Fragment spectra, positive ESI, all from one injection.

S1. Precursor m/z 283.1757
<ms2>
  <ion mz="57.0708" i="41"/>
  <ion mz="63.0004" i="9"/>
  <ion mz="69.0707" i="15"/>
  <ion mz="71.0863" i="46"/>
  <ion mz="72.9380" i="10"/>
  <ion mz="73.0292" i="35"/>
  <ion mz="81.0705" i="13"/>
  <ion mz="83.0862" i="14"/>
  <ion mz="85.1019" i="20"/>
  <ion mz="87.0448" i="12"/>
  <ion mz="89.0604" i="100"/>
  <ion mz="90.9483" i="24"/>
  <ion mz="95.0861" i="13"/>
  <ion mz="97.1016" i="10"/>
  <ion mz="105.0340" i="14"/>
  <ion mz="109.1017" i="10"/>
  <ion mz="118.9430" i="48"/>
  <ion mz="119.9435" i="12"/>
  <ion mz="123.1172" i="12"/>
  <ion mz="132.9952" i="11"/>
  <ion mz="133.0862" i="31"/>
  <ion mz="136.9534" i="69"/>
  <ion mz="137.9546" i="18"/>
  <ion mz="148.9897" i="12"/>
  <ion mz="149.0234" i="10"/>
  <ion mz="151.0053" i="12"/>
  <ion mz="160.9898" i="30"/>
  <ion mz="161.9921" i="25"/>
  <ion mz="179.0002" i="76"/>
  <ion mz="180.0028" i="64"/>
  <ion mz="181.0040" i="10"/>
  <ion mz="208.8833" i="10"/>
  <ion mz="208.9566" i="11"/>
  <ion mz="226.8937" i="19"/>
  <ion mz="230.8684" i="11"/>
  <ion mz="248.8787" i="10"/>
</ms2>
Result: By mass alone: 89.0604 C4H9O2+, 85.1019 C6H13+, 83.0862 C6H11+, 81.0705 C6H9+, 73.0292 C3H5O2+, 71.0863 C5H11+, 69.0707 C5H9+. Retention time: 794 s.

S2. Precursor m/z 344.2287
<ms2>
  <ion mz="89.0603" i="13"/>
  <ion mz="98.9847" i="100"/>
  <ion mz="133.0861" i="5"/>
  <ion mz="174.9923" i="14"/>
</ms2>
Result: By mass alone: 89.0603 C4H9O2+. Retention time: 795 s.

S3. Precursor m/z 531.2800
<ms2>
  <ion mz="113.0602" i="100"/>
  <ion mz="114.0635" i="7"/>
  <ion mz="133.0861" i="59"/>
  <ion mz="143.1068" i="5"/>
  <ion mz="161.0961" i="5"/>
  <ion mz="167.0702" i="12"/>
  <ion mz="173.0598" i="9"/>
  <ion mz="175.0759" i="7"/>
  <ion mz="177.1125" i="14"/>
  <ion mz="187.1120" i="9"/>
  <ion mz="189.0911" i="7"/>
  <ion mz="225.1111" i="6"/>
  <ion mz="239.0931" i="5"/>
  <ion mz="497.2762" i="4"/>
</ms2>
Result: By mass alone: 113.0602 C6H9O2+. Retention time: 797 s.

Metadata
Species: Theonella swinhoei
Instrument: Q Exactive
Study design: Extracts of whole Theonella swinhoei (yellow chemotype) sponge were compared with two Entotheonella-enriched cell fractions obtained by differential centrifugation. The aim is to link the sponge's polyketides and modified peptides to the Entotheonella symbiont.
Strain: yellow chemotype
Material: whole sponge
Project: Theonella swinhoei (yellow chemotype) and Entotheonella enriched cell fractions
